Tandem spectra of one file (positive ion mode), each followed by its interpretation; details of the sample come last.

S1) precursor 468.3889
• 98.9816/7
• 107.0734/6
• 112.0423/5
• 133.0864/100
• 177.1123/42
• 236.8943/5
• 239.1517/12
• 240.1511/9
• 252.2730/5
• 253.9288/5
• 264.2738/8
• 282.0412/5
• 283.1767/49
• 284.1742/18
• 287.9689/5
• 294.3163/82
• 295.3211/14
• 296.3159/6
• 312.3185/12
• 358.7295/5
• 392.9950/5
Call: [M+NH4]+ of C24H50O7; a weak lead is Hexaethylene glycol monododecyl ether, CCCCCCCCCCCCOCCOCCOCCOCCOCCOCCO or something close to it. Eluted at 6.5 min.

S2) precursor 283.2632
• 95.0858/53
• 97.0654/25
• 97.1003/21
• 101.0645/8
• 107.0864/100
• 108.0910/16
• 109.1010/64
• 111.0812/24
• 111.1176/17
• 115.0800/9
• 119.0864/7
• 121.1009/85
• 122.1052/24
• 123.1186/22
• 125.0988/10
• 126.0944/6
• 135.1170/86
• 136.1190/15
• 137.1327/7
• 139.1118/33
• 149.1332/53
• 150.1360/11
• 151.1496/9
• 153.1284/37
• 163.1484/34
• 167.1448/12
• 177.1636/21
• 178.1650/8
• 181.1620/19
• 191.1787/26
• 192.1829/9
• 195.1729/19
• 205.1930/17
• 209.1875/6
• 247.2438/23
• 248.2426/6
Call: Likely formula C18H34O2 ([M+H]+, ion C18H35O2+). A better scan would help confirm this. Estimated probability 0.81. Eluted at 7.6 min.
Assigned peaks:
95.0858 C7H11+ (loss of C11H24O2)
97.0654 C6H9O+ (loss of C12H26O)
97.1003 C7H13+ (loss of C11H22O2)
107.0864 C8H11+ (loss of C10H24O2)
109.1010 C8H13+ (loss of C10H22O2)
111.0812 C7H11O+ (loss of C11H24O)
111.1176 C8H15+ (loss of C10H20O2)
119.0864 C9H11+ (loss of C9H24O2)
121.1009 C9H13+ (loss of C9H22O2)
135.1170 C10H15+ (loss of C8H20O2)
137.1327 C10H17+ (loss of C8H18O2)
139.1118 C9H15O+ (loss of C9H20O)
149.1332 C11H17+ (loss of C7H18O2)
153.1284 C10H17O+ (loss of C8H18O)

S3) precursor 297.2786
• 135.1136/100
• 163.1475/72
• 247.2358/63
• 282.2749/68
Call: Best ion formula, uncertain: C19H37O2+. Some main peaks are unassigned, so the spectrum may be mixed. Eluted at 7.8 min.

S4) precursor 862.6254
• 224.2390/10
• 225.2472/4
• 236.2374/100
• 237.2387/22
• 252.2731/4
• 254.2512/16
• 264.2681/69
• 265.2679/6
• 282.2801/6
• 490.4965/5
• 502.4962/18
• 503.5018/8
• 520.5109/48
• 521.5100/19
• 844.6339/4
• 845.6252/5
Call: Likely the lipid Hex2Cer 34:1;O2 (C46H87NO13, [M+H]+). Estimated probability 0.88. Eluted at 8.3 min.
Assigned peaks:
236.2374 C16H30N+
264.2681 C18H34N+
282.2801 C18H36NO+
520.5109 C34H66NO2+

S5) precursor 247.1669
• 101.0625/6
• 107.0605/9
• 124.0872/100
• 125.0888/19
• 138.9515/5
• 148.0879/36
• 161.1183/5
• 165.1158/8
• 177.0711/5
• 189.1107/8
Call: The ion at 124.0872 would be the monomer if this is a proton-bound dimer. Small ions: 124.0872 C6H10N3+. Eluted at 8.4 min.

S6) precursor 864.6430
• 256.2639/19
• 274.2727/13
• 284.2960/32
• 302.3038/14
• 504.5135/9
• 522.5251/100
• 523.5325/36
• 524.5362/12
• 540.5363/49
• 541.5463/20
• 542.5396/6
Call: A weak lead: Hex2Cer 34:0;O2, C46H89NO13, [M+H]+. Estimated probability 0.63. Eluted at 8.4 min.
Assigned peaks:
256.2639 C16H34NO+
284.2960 C18H38NO+
504.5135 C34H66NO+
522.5251 C34H68NO2+
540.5363 C34H70NO3+

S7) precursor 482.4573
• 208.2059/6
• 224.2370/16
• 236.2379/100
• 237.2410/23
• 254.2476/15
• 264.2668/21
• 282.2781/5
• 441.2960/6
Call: Likely the lipid Cer 30:1;O2 (C30H59NO3, [M+H]+). Estimated probability 0.75. Eluted at 8.5 min.
Assigned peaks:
208.2059 C14H26N+
224.2370 C15H30N+
236.2379 C16H30N+
254.2476 C16H32NO+
282.2781 C18H36NO+

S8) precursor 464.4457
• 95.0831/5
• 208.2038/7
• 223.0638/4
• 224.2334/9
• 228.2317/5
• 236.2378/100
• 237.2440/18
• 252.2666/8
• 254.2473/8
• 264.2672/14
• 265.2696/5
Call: A weak lead: Cer 30:1;O2, C30H59NO3, [M+H-H2O]+. This ion alone may not settle the call. Estimated probability 0.58. Eluted at 8.5 min.
Assigned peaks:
228.2317 C14H30NO+
236.2378 C16H30N+
254.2473 C16H32NO+

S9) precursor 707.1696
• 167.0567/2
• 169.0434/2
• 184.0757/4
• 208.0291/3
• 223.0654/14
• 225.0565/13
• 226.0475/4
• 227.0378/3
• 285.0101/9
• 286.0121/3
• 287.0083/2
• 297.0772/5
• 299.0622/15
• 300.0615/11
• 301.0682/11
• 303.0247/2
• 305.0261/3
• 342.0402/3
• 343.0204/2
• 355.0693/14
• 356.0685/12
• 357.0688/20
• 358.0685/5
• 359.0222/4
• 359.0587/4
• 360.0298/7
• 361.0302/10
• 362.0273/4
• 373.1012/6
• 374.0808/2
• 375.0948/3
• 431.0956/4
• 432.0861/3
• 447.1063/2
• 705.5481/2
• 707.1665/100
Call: Small ions: 167.0567 C6H7N4O2+. Eluted at 8.5 min.

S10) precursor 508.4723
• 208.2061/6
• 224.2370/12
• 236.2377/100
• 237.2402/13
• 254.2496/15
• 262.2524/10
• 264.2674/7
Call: A weak lead: Cer 32:2;O2, C32H61NO3, [M+H]+. Estimated probability 0.66. Eluted at 8.6 min.
Assigned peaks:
208.2061 C14H26N+
224.2370 C15H30N+
236.2377 C16H30N+
262.2524 C18H32N+

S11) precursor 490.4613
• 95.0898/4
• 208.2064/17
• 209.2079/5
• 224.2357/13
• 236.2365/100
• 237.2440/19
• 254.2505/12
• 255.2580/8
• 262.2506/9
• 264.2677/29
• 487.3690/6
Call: Best ion formula, uncertain: C32H60NO2+. This ion alone may not settle the call. Estimated probability 0.82. Eluted at 8.6 min.
Assigned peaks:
208.2064 C14H26N+
236.2365 C16H30N+
264.2677 C18H34N+

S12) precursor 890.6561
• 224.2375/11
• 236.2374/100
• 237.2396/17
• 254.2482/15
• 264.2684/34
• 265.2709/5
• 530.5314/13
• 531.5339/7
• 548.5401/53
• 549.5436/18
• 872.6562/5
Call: A weak lead: Hex2Cer 36:1;O2, C48H91NO13, [M+H]+. Estimated probability 0.63. Eluted at 8.7 min.
Assigned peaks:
224.2375 C15H30N+
236.2374 C16H30N+
254.2482 C16H32NO+
264.2684 C18H34N+
530.5314 C36H68NO+
548.5401 C36H70NO2+

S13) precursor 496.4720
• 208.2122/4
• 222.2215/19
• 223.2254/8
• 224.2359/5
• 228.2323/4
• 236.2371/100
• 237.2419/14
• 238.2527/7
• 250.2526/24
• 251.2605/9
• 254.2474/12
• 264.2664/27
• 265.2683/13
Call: Likely formula C31H61NO3 ([M+H]+, ion C31H62NO3+). Class: Sphingolipids. A better scan would help confirm this. Estimated probability 0.93. Eluted at 8.7 min.
Assigned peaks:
222.2215 C15H28N+
228.2323 C14H30NO+
236.2371 C16H30N+
238.2527 C16H32N+
250.2526 C17H32N+
254.2474 C16H32NO+

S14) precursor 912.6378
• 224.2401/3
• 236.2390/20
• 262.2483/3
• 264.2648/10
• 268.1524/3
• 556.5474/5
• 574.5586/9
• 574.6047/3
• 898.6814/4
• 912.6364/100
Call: Best ion formula, uncertain: C48H91NNaO13+. Eluted at 8.7 min.

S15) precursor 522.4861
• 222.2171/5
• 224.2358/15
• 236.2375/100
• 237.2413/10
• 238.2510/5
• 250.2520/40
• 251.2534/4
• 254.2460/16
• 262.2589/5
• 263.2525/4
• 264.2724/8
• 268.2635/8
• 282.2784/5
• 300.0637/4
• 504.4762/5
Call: A weak lead: Cer 33:2;O2, C33H63NO3, [M+H]+. A better scan would help confirm this. Estimated probability 0.68. Eluted at 8.8 min.
Assigned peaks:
236.2375 C16H30N+
250.2520 C17H32N+
268.2635 C17H34NO+
282.2784 C18H36NO+
504.4762 C33H62NO2+ (loss of H2O)

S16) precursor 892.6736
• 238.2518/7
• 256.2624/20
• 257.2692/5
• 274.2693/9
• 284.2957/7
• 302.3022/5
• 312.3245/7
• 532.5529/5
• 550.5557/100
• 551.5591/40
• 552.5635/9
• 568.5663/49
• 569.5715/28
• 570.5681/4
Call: A weak lead: Hex2Cer 36:0;O2, C48H93NO13, [M+H]+. Estimated probability 0.53. Eluted at 8.8 min.
Assigned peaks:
284.2957 C18H38NO+
550.5557 C36H72NO2+
568.5663 C36H74NO3+

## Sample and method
Species named by the depositors: Chordata
MS platform: maXis
Material: feces (bile acid extract)
Extract: methanol (100%)
Method: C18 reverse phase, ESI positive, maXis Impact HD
Health: no disease reported
Animal group: mammal
Title: TEST Bile Acids
MassIVE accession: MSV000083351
